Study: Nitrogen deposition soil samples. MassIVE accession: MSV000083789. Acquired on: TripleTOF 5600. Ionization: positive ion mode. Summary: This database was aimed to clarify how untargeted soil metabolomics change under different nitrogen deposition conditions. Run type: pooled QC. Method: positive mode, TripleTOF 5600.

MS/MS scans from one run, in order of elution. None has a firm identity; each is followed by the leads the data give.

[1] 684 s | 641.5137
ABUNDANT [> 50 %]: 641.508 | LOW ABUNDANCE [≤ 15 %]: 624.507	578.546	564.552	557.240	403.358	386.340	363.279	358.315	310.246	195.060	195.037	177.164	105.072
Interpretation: Ion formula C39H70NaO5+; adduct and structure open. This ion alone may not settle the call.

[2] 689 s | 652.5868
ABUNDANT [> 50 %]: 634.596	437.367 [C27H49O4+] | LESS ABUNDANT [15–50 %]: 294.244 [C18H32NO2+] | LOW ABUNDANCE [≤ 15 %]: 617.288	435.337	107.086 [C8H11+]	95.089
Interpretation: Ion C40H78NO5+, likely [M+NH4]+ of C40H74O5; structure open. Estimated probability 0.74.
Possible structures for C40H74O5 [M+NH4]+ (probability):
CCCCCCCCC=CCCCCCCCC(=O)OCC(COC)OC(=O)CCCCCCCC=CCCCCCCCC 0.19
bis[(Z)-octadec-9-enyl] 2-hydroxybutanedioate, CCCCCCCCC=CCCCCCCCCOC(=O)CC(O)C(=O)OCCCCCCCCC=CCCCCCCCC 0.03
other 0.78

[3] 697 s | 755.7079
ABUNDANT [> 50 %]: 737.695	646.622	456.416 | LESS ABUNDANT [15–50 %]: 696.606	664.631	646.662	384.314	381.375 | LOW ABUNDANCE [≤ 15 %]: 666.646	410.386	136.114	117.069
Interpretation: Mass differences fit H2O to 737.695. Fragments with one fitting formula: 136.114 C9H14N+.

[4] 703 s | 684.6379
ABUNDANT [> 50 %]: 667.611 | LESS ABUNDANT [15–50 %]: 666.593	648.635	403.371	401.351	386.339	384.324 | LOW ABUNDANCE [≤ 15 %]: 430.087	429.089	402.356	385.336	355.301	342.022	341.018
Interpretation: Mass differences fit NH3 to 667.611.

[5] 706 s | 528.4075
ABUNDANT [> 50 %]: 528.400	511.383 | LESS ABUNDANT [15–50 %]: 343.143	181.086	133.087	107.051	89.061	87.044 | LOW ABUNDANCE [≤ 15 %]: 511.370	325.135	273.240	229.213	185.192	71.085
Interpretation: Mass differences fit NH3 to 511.383. Fragments with one fitting formula: 87.044 C4H7O2+, 71.085 C5H11+.

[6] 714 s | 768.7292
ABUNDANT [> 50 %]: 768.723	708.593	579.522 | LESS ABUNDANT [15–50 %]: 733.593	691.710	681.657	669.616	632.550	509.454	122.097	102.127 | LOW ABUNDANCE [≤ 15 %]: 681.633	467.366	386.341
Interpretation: Fragments with one fitting formula: 122.097 C8H12N+, 102.127 C6H16N+.

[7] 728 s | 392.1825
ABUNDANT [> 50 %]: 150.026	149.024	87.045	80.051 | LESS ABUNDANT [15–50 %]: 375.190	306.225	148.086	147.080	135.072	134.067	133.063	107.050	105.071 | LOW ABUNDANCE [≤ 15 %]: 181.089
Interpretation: Fragments with one fitting formula: 87.045 C4H7O2+, 80.051 C5H6N+.

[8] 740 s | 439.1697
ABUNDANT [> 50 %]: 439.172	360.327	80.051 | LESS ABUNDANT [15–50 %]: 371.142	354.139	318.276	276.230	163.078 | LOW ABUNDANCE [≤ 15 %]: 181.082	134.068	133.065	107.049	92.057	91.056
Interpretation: Fragments with one fitting formula: 80.051 C5H6N+.

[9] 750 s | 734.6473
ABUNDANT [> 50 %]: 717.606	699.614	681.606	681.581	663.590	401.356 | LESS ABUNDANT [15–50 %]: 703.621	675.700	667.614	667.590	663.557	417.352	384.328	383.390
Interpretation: Mass differences fit H2O + NH3 to 699.614.

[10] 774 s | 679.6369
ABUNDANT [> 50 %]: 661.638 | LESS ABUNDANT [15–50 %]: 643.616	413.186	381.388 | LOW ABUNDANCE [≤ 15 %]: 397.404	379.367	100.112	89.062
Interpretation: Mass differences fit 2 H2O to 643.616. Fragments with one fitting formula: 100.112 C6H14N+.

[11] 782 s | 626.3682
ABUNDANT [> 50 %]: 277.114	177.127	163.075 [C10H11O2+]	133.063 [C7H10NaO+]	107.053 | LESS ABUNDANT [15–50 %]: 558.248	237.147	195.103 [C11H15O3+]	195.039	147.079	145.064 [C10H9O+]	95.089 | LOW ABUNDANCE [≤ 15 %]: 207.103 [C12H15O3+]	86.097 [C5H12N+]
Interpretation: Best ion formula, uncertain: C34H53NNaO8+. This ion alone may not settle the call. Estimated probability 0.71.

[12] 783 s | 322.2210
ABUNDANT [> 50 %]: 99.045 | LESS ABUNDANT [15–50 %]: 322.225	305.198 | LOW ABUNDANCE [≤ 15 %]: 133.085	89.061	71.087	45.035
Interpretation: Tentative formulas, best first: C15H32NO6+ 0.89. If right, neutral C15H28O6, [M+NH4]+. Assuming C15H32NO6+: fragments: 305.198 C15H29O6+, 133.085 C6H13O3+, 99.045 C5H7O2+, 89.061 C4H9O2+.

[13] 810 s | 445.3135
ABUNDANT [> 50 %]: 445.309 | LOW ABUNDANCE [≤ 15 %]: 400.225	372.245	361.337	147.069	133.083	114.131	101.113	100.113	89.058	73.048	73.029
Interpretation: Fragments with one fitting formula: 100.113 C6H14N+, 73.029 C3H5O2+.

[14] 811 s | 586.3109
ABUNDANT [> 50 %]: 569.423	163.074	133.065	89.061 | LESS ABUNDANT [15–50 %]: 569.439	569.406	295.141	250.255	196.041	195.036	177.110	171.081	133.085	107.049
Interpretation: Fragments with one fitting formula: 89.061 C4H9O2+. Commonly read as 89.061 (polyethylene glycol unit), though other structures fit.

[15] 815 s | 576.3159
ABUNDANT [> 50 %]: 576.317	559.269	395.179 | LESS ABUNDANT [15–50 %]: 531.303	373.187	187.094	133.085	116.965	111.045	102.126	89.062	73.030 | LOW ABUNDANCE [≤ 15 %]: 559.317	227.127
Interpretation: Fragments with one fitting formula: 111.045 C6H7O2+, 73.030 C3H5O2+.

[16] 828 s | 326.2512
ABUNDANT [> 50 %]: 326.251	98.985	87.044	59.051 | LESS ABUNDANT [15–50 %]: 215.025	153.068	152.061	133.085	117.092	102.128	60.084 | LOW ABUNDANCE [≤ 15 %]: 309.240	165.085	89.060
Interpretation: Fragments with one fitting formula: 102.128 C6H16N+, 89.060 C4H9O2+, 87.044 C4H7O2+.

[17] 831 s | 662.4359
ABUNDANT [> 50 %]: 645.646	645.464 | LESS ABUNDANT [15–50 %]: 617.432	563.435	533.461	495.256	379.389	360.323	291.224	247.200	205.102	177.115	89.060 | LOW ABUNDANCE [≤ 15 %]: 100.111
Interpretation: Fragments with one fitting formula: 89.060 C4H9O2+. Commonly read as 89.060 (polyethylene glycol unit), though other structures fit.

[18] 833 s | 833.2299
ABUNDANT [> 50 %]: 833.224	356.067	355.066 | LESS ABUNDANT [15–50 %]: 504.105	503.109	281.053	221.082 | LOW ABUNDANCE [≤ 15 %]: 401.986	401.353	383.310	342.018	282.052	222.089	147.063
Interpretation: Reads as siloxane background ion. Estimated probability 0.95.

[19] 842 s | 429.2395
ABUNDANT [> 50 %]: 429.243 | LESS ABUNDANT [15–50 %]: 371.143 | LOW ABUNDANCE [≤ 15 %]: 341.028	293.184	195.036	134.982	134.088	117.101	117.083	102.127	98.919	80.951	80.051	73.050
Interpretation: Fragments with one fitting formula: 117.101 C5H13N2O+, 102.127 C6H16N+, 80.051 C5H6N+.

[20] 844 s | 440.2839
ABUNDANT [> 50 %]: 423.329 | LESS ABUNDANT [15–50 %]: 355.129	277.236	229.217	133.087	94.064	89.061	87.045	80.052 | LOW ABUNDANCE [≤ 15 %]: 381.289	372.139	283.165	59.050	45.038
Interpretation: Fragments with one fitting formula: 89.061 C4H9O2+, 87.045 C4H7O2+, 59.050 C3H7O+. Commonly read as 89.061 (polyethylene glycol unit), though other structures fit.

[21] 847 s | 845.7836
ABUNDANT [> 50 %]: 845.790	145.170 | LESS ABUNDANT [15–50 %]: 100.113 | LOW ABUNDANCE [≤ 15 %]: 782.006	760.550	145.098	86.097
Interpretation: Fragments with one fitting formula: 145.170 C8H21N2+, 100.113 C6H14N+, 86.097 C5H12N+.

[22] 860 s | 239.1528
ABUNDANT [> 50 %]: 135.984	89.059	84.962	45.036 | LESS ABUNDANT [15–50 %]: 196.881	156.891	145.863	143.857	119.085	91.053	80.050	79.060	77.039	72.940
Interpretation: Fragments with one fitting formula: 89.059 C4H9O2+, 80.050 C5H6N+, 77.039 C6H5+. Commonly read as 89.059 (polyethylene glycol unit), though other structures fit.
